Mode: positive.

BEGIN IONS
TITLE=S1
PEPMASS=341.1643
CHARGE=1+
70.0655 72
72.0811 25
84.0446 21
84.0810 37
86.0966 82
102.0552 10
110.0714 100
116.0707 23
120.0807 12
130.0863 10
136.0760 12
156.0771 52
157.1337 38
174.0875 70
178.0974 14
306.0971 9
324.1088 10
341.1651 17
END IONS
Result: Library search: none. Formula candidates: C15H25N4O3S+, score 0.14. Fragments with one fitting formula: 136.0760 C8H10NO+, 120.0807 C8H10N+, 116.0707 C5H10NO2+, 86.0966 C5H12N+, 84.0810 C5H10N+, 84.0446 C4H6NO+, 72.0811 C4H10N+, 70.0655 C4H8N+. Retention time: 0.7 min.

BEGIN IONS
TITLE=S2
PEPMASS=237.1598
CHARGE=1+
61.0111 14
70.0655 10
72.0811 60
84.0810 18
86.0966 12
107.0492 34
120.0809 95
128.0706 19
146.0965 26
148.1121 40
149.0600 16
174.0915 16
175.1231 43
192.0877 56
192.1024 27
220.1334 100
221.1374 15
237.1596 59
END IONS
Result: Main product ions: 220.1334 C13H18NO2+, 120.0809 C8H10N+, 72.0811 C4H10N+. [M+H]+ of C13H20N2O2; best candidate, uncertain: N-(4-aminobutyl)-3-(4-hydroxyphenyl)propanimidic acid, NCCCCNC(=O)CCc1ccc(O)cc1. Estimated probability 0.59. Retention time: 0.7 min.
Candidates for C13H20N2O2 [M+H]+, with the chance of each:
- 59% N-(4-aminobutyl)-3-(4-hydroxyphenyl)propanimidic acid, NCCCCNC(=O)CCc1ccc(O)cc1
- 5% N-(4-aminobutyl)-3-(2-hydroxyphenyl)propanamide, NCCCCNC(=O)CCc1ccccc1O
- 36% something else

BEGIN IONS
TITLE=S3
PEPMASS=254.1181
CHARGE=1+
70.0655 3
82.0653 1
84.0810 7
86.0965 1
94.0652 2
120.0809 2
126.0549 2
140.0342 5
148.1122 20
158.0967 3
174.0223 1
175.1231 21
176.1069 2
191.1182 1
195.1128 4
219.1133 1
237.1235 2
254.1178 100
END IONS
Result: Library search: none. No confident formula. Fragments with one fitting formula: 158.0967 C11H12N+, 148.1122 C10H14N+, 120.0809 C8H10N+, 94.0652 C6H8N+, 86.0965 C5H12N+, 84.0810 C5H10N+, 82.0653 C5H8N+, 70.0655 C4H8N+. Retention time: 0.7 min.

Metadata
Organism or sample type: Mus musculus
Instrument: QExactive
Material: feces
Strain: DBA/2J
Time: 1 week
Title: Mouse Paroxetine administration
